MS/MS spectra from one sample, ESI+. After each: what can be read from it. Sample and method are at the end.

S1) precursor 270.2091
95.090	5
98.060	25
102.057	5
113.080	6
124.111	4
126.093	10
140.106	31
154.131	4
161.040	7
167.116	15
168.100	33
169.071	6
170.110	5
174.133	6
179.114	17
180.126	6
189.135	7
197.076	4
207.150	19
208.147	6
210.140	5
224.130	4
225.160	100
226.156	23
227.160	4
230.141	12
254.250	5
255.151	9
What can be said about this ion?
By mass alone: 126.093 C7H12NO+, 102.057 C4H8NO2+. Retention time: 20.2 min.

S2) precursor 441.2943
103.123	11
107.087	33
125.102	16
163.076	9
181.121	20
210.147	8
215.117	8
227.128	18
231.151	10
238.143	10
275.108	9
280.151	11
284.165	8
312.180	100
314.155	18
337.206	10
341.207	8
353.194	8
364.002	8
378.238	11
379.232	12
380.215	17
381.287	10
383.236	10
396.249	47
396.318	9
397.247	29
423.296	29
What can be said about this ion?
By mass alone: 107.087 C8H11+, 103.123 C5H15N2+. Retention time: 14.3 min.

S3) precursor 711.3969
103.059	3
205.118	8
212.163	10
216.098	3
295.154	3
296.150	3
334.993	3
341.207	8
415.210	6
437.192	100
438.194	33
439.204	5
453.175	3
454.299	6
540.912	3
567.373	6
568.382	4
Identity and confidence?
No confident match or formula. Retention time: 10.5 min.

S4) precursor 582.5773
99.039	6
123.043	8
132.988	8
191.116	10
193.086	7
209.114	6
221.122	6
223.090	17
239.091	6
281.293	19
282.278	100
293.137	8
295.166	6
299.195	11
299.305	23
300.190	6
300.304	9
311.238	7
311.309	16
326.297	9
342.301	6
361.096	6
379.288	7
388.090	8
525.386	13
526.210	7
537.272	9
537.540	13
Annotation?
Ranked ion formulas (unconfirmed): C37H76NO3+, score 0.11. Retention time: 13.7 min.

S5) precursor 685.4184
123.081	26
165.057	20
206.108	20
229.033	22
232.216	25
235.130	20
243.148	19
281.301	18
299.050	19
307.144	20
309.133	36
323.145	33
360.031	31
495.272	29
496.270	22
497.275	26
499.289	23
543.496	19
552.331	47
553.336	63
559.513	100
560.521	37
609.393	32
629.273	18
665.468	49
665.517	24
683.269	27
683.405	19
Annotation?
Tentative composition C35H67KO8P+. Another ion of the same compound would help confirm this. Retention time: 12.7 min.

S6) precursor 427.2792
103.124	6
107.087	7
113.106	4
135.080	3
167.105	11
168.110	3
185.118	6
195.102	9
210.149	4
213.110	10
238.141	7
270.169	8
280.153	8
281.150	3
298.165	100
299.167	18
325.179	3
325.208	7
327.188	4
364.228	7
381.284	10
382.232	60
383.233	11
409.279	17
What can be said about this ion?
Ranked ion formulas (unconfirmed): C22H39N2O6+, score 0.10. By mass alone: 107.087 C8H11+, 103.124 C5H15N2+. Retention time: 14.2 min.

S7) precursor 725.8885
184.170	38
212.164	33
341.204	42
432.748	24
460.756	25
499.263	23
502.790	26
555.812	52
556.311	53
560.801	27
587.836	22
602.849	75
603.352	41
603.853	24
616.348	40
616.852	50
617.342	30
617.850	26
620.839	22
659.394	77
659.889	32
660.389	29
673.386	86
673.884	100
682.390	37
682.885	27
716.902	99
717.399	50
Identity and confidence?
Mass differences fit HNCO to 682.885. Retention time: 20.5 min.

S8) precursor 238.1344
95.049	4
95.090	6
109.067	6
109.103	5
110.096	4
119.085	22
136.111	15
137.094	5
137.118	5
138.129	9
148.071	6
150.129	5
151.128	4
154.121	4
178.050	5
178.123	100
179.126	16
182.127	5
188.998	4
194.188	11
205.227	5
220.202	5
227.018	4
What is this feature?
By mass alone: 150.129 C10H16N+, 138.129 C9H16N+. Retention time: 10.3 min.

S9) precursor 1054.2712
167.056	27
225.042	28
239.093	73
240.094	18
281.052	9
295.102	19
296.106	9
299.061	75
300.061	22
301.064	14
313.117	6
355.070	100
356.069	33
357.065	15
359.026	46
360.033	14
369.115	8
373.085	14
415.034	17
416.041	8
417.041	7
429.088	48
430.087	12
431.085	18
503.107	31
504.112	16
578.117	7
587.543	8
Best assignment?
Likely siloxane background ion. Estimated probability 0.95. Retention time: 19.8 min.

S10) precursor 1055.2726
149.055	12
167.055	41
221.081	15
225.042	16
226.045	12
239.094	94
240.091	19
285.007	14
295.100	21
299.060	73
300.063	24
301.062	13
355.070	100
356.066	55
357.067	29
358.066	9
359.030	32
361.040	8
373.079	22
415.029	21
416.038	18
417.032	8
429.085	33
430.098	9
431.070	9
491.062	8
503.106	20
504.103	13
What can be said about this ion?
Likely siloxane background ion. Estimated probability 0.95. Retention time: 19.7 min.

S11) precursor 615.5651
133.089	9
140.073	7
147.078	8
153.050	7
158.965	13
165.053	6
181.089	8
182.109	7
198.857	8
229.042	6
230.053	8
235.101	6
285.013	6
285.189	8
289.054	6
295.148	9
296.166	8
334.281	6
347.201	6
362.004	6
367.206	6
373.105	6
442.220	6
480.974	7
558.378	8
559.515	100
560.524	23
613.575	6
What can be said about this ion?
Ranked ion formulas (unconfirmed): C36H75N2O5+, score 0.11. Retention time: 20.0 min.

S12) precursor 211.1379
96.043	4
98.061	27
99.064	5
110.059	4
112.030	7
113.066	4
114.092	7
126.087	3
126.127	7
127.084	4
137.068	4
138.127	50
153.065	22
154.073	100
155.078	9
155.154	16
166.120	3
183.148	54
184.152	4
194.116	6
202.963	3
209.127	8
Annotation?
Unknown. Retention time: 8.8 min.

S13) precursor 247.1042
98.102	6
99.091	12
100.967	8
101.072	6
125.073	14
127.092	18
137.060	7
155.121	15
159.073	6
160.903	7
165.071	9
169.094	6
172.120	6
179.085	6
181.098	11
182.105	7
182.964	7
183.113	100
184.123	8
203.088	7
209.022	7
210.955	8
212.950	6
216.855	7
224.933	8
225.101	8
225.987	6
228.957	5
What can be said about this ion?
By mass alone: 125.073 C6H9N2O+, 101.072 C4H9N2O+, 99.091 C5H11N2+. Retention time: 8.0 min.

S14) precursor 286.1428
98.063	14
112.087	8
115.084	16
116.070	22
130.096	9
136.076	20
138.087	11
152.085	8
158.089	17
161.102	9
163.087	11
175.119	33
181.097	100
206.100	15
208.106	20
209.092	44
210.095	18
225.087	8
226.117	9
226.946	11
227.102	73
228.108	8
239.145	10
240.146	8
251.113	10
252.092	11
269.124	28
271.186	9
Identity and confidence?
Ranked ion formulas (unconfirmed): C10H25NO6P+, score 0.12. By mass alone: 116.070 C5H10NO2+. Retention time: 1.3 min.

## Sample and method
Organism listed for the study: Colostethus panamansis
Instrument: maXis
Sample metadata: medium: R2A broth; extract: ethyl acetate; setting: dorsal skin
Data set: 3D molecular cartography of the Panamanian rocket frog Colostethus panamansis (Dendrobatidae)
